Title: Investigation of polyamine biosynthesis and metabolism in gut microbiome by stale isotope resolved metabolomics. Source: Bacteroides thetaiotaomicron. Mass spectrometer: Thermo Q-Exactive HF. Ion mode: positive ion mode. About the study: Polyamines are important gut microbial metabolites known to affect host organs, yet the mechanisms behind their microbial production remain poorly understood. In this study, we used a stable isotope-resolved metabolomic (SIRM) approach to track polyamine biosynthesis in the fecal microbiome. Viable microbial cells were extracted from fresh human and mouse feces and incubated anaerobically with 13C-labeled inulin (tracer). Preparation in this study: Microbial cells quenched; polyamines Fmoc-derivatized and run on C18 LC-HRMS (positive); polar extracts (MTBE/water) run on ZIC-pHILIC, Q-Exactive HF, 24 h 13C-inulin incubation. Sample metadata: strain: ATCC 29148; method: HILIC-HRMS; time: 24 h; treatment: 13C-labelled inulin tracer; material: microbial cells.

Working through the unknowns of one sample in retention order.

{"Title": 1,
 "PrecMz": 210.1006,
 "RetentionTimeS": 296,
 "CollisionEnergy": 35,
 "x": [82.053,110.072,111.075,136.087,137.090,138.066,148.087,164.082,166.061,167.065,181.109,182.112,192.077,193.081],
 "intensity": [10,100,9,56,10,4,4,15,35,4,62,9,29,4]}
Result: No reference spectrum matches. Formula: undetermined. Fragments with one fitting formula: 166.061 C7H8N3O2+, 164.082 C8H10N3O+, 136.087 C7H10N3+, 110.072 C5H8N3+. The spectrum may be mixed.

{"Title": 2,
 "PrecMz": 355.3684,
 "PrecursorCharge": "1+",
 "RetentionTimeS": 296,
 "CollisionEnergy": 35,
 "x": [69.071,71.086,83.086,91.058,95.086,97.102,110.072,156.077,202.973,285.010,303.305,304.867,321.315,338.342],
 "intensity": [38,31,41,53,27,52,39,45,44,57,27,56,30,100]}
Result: Ion C22H47N2O+, likely [M+NH4]+ of C22H43NO; structure open.

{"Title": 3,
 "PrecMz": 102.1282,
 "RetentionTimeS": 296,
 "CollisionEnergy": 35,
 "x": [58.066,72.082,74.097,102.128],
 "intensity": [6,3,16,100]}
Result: Tentatively Triethylamine, CCN(CC)CC (C6H15N, [M+H]+). (p = 0.55).
Annotated peaks: m/z 58.066 C3H8N+ (loss of C3H8); m/z 72.082 C4H10N+ (loss of C2H6); m/z 74.097 C4H12N+ (loss of C2H4); m/z 102.128 C6H16N+ precursor
Possible structures for C6H15N [M+H]+ (probability): Triethylamine, CCN(CC)CC: 55%; something else: 45%

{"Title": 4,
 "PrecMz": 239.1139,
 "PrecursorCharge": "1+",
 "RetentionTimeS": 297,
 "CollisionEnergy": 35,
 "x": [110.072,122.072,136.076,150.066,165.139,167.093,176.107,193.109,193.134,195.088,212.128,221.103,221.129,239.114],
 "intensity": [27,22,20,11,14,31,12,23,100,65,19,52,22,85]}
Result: The ion is C10H15N4O3+. (p = 0.98).
Annotated peaks: m/z 110.072 C5H8N3+ (loss of C5H7NO3); m/z 122.072 C6H8N3+ (loss of C4H7NO3); m/z 136.076 C8H10NO+ (loss of C2H5N3O2); m/z 150.066 C7H8N3O+ (loss of C3H7NO2); m/z 167.093 C7H11N4O+ (loss of C3H4O2); m/z 176.107 C9H12N4+•; m/z 193.109 C9H13N4O+ (loss of CH2O2); m/z 195.088 C8H11N4O2+ (loss of C2H4O); m/z 221.103 C10H13N4O2+ (loss of H2O); m/z 239.114 C10H15N4O3+ precursor

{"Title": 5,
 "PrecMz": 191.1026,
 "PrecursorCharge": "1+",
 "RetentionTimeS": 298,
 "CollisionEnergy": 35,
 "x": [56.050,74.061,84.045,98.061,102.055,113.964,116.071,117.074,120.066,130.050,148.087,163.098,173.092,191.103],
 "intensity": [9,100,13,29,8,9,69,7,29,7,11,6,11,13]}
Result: Tentatively alanyl-threonine, CC(N)C(=O)NC(C(=O)O)C(C)O or a related isomer (C7H14N2O4, [M+H]+). Likely class: Carboxylic acids and derivatives. (p = 0.52).
Annotated peaks: m/z 56.050 C3H6N+ (loss of C4H9NO4); m/z 74.061 C3H8NO+ (loss of C4H7NO3); m/z 84.045 C4H6NO+ (loss of C3H9NO3); m/z 98.061 C5H8NO+ (loss of C2H7NO3); m/z 102.055 C4H8NO2+ (loss of C3H7NO2); m/z 116.071 C5H10NO2+ (loss of C2H5NO2); m/z 120.066 C4H10NO3+ (loss of C3H5NO); m/z 130.050 C5H8NO3+ (loss of C2H7NO); m/z 173.092 C7H13N2O3+ (loss of H2O); m/z 191.103 C7H15N2O4+ precursor
Possible structures for C7H14N2O4 [M+H]+ (probability): alanyl-threonine, CC(N)C(=O)NC(C(=O)O)C(C)O: 52%; H-thr-ala-oh, CC(NC(=O)C(N)C(C)O)C(=O)O: 5%; something else: 43%

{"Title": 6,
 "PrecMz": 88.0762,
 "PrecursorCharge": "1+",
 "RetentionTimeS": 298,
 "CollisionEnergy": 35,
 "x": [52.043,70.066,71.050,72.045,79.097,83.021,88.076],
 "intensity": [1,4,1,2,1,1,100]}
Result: Ion C4H10NO+, likely [M+H]+ of C4H9NO; structure open. (p = 0.81).
Annotated peaks: m/z 70.066 C4H8N+ (loss of H2O); m/z 71.050 C4H7O+ (loss of NH3); m/z 72.045 C3H6NO+ (loss of CH4); m/z 88.076 C4H10NO+ precursor

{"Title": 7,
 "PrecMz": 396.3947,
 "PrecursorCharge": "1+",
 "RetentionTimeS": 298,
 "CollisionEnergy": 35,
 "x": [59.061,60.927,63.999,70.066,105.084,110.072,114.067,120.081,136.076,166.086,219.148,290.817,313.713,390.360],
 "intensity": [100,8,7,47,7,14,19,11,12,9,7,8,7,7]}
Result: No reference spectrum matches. Formula: undetermined. Fragments with one fitting formula: 120.081 C8H10N+, 114.067 C4H8N3O+, 110.072 C5H8N3+, 70.066 C4H8N+.

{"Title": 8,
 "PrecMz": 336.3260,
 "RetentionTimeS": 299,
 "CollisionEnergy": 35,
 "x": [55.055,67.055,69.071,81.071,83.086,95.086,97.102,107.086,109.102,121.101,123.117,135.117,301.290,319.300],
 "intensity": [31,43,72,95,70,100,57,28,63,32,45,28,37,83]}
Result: A weak lead: FA 22:2 amide, C22H41NO, [M+H]+. (p = 0.91).
Annotated peaks: m/z 55.055 C4H7+; m/z 67.055 C5H7+; m/z 69.071 C5H9+; m/z 81.071 C6H9+; m/z 83.086 C6H11+; m/z 95.086 C7H11+; m/z 97.102 C7H13+; m/z 107.086 C8H11+; m/z 109.102 C8H13+; m/z 121.101 C9H13+; m/z 123.117 C9H15+; m/z 135.117 C10H15+; m/z 301.290 C22H37+ (loss of H2O + NH3); m/z 319.300 C22H39O+ (loss of NH3)

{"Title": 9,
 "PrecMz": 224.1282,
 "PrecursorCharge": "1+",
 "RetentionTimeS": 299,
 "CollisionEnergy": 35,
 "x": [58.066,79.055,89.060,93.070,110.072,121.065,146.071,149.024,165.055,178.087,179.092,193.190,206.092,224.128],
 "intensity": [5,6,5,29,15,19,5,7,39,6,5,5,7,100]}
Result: Ion formula probably C12H18NO3+. (p = 0.82).
Annotated peaks: m/z 58.066 C3H8N+ (loss of C9H10O3); m/z 79.055 C6H7+ (loss of C6H11NO3); m/z 93.070 C7H9+ (loss of C5H9NO3); m/z 121.065 C8H9O+ (loss of C4H9NO2); m/z 165.055 C9H9O3+ (loss of C3H9N); m/z 178.087 C10H12NO2+ (loss of C2H6O); m/z 224.128 C12H18NO3+ precursor

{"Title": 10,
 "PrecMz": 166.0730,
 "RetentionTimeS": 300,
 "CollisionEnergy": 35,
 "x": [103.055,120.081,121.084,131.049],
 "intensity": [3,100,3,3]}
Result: Ion formula probably C6H8N5O+. Much of the strong signal is not assigned to this ion. The spectrum may be mixed.

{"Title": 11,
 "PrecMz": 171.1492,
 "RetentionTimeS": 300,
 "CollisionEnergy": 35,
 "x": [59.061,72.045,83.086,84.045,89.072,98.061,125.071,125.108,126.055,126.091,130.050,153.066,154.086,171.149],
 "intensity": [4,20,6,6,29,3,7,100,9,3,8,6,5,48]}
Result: Tentatively 3-Cyclohexyl-1,1-dimethylurea, CN(C)C(=O)NC1CCCCC1 or a related isomer (C9H18N2O, [M+H]+). (p = 0.56) The spectrum may be mixed.
Annotated peaks: m/z 59.061 C2H7N2+ (loss of C7H12O); m/z 72.045 C3H6NO+ (loss of C6H13N); m/z 83.086 C6H11+ (loss of C3H8N2O); m/z 84.045 C4H6NO+ (loss of C5H13N); m/z 89.072 C3H9N2O+ (loss of C6H10); m/z 125.108 C7H13N2+ (loss of C2H6O); m/z 171.149 C9H19N2O+ precursor
Possible structures for C9H18N2O [M+H]+ (probability): 3-Cyclohexyl-1,1-dimethylurea, CN(C)C(=O)NC1CCCCC1: 18%; something else: 82%

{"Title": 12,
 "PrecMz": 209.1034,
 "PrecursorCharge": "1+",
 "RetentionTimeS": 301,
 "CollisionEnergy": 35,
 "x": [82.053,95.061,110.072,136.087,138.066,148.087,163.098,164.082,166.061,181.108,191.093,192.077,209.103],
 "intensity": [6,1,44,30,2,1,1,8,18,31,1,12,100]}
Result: Ion C9H13N4O2+, likely [M+H]+ of C9H12N4O2; structure open. (p = 0.86).
Annotated peaks: m/z 110.072 C5H8N3+ (loss of C4H5NO2); m/z 136.087 C7H10N3+ (loss of C2H3NO2); m/z 164.082 C8H10N3O+ (loss of CH3NO); m/z 166.061 C7H8N3O2+ (loss of C2H5N); m/z 181.108 C8H13N4O+ (loss of CO); m/z 192.077 C9H10N3O2+ (loss of NH3); m/z 209.103 C9H13N4O2+ precursor
Possible structures (probability): 3-(1H-imidazol-5-ylmethyl)-6-methylpiperazine-2,5-dione, CC1NC(=O)C(Cc2cnc[nH]2)NC1=O as [M+H]+ (in silico): 10%; Alanylhistidine, CC(N)C(=O)NC(Cc1cnc[nH]1)C(=O)O as [M+H-H2O]+: 6%; 3-(1H-imidazol-5-ylmethyl)-1-methylpiperazine-2,5-dione, CN1CC(=O)NC(Cc2cnc[nH]2)C1=O as [M+H]+: 3%; something else: 81%

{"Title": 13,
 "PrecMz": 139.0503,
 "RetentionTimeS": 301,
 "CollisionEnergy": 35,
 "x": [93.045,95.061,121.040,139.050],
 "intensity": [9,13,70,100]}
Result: Likely Urocanic acid, O=C(O)C=Cc1cnc[nH]1 or a close isomer (C6H6N2O2, [M+H]+). Likely class: Azoles. (p = 0.75).
Annotated peaks: m/z 93.045 C5H5N2+ (loss of CH2O2); m/z 95.061 C5H7N2+ (loss of CO2); m/z 121.040 C6H5N2O+ (loss of H2O); m/z 139.050 C6H7N2O2+ precursor
Possible structures for C6H6N2O2 [M+H]+ (probability): Urocanic acid, O=C(O)C=Cc1cnc[nH]1: 40%; something else: 60%

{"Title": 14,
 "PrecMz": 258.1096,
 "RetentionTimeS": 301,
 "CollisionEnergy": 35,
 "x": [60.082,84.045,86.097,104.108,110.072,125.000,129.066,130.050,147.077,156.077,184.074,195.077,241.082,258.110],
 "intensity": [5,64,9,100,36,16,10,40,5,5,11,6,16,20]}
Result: Ion formula probably C8H21NO6P+. (p = 0.75).
Annotated peaks: m/z 60.082 C3H10N+ (loss of C5H11O6P); m/z 84.045 C4H6NO+ (loss of C4H15O5P); m/z 86.097 C5H12N+ (loss of C3H9O6P); m/z 104.108 C5H14NO+ (loss of C3H7O5P); m/z 125.000 C2H6O4P+ (loss of C6H15NO2); m/z 130.050 C5H8NO3+ (loss of C3H13O3P); m/z 184.074 C5H15NO4P+ (loss of C3H6O2); m/z 258.110 C8H21NO6P+ precursor

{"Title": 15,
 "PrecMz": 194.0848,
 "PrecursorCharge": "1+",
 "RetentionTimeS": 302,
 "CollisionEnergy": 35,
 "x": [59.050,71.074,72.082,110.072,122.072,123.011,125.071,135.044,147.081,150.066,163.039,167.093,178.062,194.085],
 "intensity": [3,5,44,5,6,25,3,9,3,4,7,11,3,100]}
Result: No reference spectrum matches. Formula: undetermined. Fragments with one fitting formula: 72.082 C4H10N+, 59.050 C3H7O+.

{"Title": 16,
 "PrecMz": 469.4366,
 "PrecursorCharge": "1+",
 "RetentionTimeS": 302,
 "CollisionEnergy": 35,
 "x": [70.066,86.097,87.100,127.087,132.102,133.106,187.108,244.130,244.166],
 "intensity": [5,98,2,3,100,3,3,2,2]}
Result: Ion formula probably C28H57N2O3+. Likely class: Carboxylic acids and derivatives. (p = 0.87).
Annotated peaks: m/z 70.066 C4H8N+; m/z 86.097 C5H12N+; m/z 132.102 C6H14NO2+

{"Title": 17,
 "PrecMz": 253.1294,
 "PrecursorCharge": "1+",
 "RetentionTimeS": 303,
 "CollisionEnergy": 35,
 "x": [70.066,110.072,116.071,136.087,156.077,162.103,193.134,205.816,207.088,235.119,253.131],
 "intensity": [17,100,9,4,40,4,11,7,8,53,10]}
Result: Tentatively Histidylproline, NC(Cc1c[nH]cn1)C(=O)N1CCCC1C(=O)O or a related isomer (C11H16N4O3, [M+H]+). (p = 0.65).
Annotated peaks: m/z 70.066 C4H8N+ (loss of C7H9N3O3); m/z 110.072 C5H8N3+ (loss of C6H9NO3); m/z 116.071 C5H10NO2+ (loss of C6H7N3O); m/z 136.087 C7H10N3+ (loss of C4H7NO3); m/z 156.077 C6H10N3O2+ (loss of C5H7NO); m/z 207.088 C9H11N4O2+ (loss of C2H6O); m/z 235.119 C11H15N4O2+ (loss of H2O); m/z 253.131 C11H17N4O3+ precursor
Possible structures for C11H16N4O3 [M+H]+ (probability): Histidylproline, NC(Cc1c[nH]cn1)C(=O)N1CCCC1C(=O)O: 43%; Pro-His, O=C(O)C(Cc1cnc[nH]1)NC(=O)C1CCCN1: 3%; something else: 54%

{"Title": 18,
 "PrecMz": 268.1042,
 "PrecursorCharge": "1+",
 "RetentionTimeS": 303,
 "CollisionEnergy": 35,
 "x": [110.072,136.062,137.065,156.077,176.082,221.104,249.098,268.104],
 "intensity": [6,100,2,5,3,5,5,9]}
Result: Tentatively Adenosine, Nc1ncnc2c1ncn2C1OC(CO)C(O)C1O (C10H13N5O4, [M+H]+). (p = 0.69).
Annotated peaks: m/z 110.072 C5H8N3+ (loss of C5H6N2O4); m/z 136.062 C5H6N5+ (loss of C5H8O4); m/z 156.077 C6H10N3O2+ (loss of C4H4N2O2); m/z 268.104 C10H14N5O4+ precursor
Possible structures for C10H13N5O4 [M+H]+ (probability): Adenosine, Nc1ncnc2c1ncn2C1OC(CO)C(O)C1O: 69%; something else: 31%

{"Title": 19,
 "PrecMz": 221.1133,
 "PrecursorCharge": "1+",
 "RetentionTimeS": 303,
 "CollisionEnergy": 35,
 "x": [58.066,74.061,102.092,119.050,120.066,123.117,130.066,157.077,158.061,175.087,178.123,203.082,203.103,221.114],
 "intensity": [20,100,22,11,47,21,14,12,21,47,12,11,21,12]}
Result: Tentatively threonyl-threonine, CC(O)C(N)C(=O)NC(C(=O)O)C(C)O or a related isomer (C8H16N2O5, [M+H]+). (p = 0.70).
Annotated peaks: m/z 58.066 C3H8N+ (loss of C5H9NO5); m/z 74.061 C3H8NO+ (loss of C5H9NO4); m/z 102.092 C5H12NO+ (loss of C3H5NO4); m/z 120.066 C4H10NO3+ (loss of C4H7NO2); m/z 203.103 C8H15N2O4+ (loss of H2O); m/z 221.114 C8H17N2O5+ precursor
Possible structures for C8H16N2O5 [M+H]+ (probability): threonyl-threonine, CC(O)C(N)C(=O)NC(C(=O)O)C(C)O: 70%; something else: 30%

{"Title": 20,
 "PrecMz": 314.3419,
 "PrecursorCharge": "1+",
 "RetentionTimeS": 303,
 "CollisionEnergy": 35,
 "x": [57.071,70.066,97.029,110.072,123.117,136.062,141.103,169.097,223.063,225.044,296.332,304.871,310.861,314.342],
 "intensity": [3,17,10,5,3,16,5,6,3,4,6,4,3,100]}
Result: Ion formula probably C20H44NO+.

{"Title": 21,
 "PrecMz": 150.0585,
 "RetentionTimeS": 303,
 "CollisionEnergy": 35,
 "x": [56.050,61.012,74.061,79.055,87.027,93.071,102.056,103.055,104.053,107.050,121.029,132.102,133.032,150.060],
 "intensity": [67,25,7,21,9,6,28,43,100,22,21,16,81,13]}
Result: [M+H]+ of C5H11NO2S, probably Methionine, CSCCC(N)C(=O)O. (p = 0.82).
Annotated peaks: m/z 56.050 C3H6N+ (loss of C2H6O2S); m/z 61.012 C2H5S+ (loss of C3H7NO2); m/z 74.061 C3H8NO+ (loss of C2H4OS); m/z 87.027 C4H7S+ (loss of CH5NO2); m/z 102.056 C4H8NO2+ (loss of CH4S); m/z 104.053 C4H10NS+ (loss of CH2O2); m/z 133.032 C5H9O2S+ (loss of NH3); m/z 150.060 C5H12NO2S+ precursor
Possible structures for C5H11NO2S [M+H]+ (probability): Methionine, CSCCC(N)C(=O)O: 82%; something else: 18%

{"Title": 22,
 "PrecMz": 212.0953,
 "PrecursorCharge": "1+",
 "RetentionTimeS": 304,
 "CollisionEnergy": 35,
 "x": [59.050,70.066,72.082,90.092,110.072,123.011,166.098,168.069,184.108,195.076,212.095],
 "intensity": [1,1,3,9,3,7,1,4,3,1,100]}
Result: Ion formula probably C7H18NO4S+. Likely class: Organic sulfonic acids and derivatives. (p = 0.80).
Annotated peaks: m/z 59.050 C3H7O+ (loss of C4H11NO3S); m/z 70.066 C4H8N+ (loss of C3H10O4S); m/z 72.082 C4H10N+ (loss of C3H8O4S); m/z 90.092 C4H12NO+ (loss of C3H6O3S); m/z 123.011 C3H7O3S+ (loss of C4H11NO); m/z 168.069 C5H14NO3S+ (loss of C2H4O); m/z 212.095 C7H18NO4S+ precursor
Possible structures for C7H17NO4S [M]+ (probability): C[N+](C)(CCO)CCCS(=O)(=O)[O-]: 37%; something else: 63%

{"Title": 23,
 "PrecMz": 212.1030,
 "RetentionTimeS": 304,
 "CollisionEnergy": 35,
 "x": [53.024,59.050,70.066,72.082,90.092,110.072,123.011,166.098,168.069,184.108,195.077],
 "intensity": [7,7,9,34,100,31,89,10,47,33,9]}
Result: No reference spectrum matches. Formula: undetermined. Neutral losses: CO to 184.108. Fragments with one fitting formula: 166.098 C8H12N3O+, 110.072 C5H8N3+, 90.092 C4H12NO+, 72.082 C4H10N+, 70.066 C4H8N+, 59.050 C3H7O+. The spectrum may be mixed.

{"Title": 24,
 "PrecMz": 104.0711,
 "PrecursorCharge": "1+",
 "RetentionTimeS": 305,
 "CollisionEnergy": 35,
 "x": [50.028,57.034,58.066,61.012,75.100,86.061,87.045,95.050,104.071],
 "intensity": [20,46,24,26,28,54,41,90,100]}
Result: Ion C4H10NO2+, likely [M+H]+ of C4H9NO2; structure open. (p = 0.82).
Annotated peaks: m/z 57.034 C3H5O+ (loss of CH5NO); m/z 58.066 C3H8N+ (loss of CH2O2); m/z 86.061 C4H8NO+ (loss of H2O); m/z 87.045 C4H7O2+ (loss of NH3); m/z 104.071 C4H10NO2+ precursor
Possible structures for C4H9NO2 [M+H]+ (probability): 3-aminoisobutanoic acid, CC(CN)C(=O)O: 16%; something else: 84%

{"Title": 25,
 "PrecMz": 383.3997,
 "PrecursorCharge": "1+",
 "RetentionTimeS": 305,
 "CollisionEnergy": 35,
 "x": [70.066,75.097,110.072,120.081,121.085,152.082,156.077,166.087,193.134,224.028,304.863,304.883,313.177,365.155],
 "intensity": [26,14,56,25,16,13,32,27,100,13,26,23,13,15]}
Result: Ion formula probably C24H51N2O+. Another ion of the same compound would help confirm this. Much of the strong signal is not assigned to this ion.

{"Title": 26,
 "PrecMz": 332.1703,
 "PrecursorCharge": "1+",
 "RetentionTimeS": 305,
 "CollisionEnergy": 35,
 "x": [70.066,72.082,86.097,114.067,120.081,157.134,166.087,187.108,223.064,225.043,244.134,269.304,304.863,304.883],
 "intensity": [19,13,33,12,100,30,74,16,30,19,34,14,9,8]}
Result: Ion formula probably C15H26NO7+. This spectrum alone may not be enough to confirm it. (p = 0.62).
Annotated peaks: m/z 70.066 C4H8N+; m/z 72.082 C4H10N+; m/z 86.097 C5H12N+; m/z 120.081 C8H10N+; m/z 166.087 C9H12NO2+ (loss of C6H14O5)

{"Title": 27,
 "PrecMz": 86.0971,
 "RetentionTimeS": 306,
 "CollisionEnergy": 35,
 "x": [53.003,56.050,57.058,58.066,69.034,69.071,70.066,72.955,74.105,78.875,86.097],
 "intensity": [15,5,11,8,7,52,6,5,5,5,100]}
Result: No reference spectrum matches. Formula: undetermined. Neutral losses: NH3 to 69.071, C2H4 to 58.066. Fragments with one fitting formula: 70.066 C4H8N+, 69.071 C5H9+, 58.066 C3H8N+, 56.050 C3H6N+.

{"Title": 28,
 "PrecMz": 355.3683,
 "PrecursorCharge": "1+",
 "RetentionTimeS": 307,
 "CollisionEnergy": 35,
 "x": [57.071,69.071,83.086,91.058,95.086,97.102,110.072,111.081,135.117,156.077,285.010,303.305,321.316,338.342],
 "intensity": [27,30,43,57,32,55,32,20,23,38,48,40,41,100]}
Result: Ion C22H47N2O+, likely [M+NH4]+ of C22H43NO; structure open. (p = 0.76).
Annotated peaks: m/z 57.071 C4H9+; m/z 69.071 C5H9+; m/z 83.086 C6H11+; m/z 95.086 C7H11+; m/z 97.102 C7H13+; m/z 111.081 C7H11O+; m/z 135.117 C10H15+; m/z 338.342 C22H44NO+ (loss of NH3)

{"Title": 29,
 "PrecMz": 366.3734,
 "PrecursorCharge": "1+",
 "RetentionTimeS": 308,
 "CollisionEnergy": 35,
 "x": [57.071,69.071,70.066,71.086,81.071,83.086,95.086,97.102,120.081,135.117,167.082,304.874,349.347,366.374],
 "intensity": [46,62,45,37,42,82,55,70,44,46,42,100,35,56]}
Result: The ion is C24H48NO+. (p = 1.00).
Annotated peaks: m/z 57.071 C4H9+; m/z 69.071 C5H9+; m/z 70.066 C4H8N+; m/z 71.086 C5H11+; m/z 81.071 C6H9+; m/z 83.086 C6H11+; m/z 95.086 C7H11+; m/z 97.102 C7H13+; m/z 135.117 C10H15+; m/z 349.347 C24H45O+ (loss of NH3); m/z 366.374 C24H48NO+ precursor
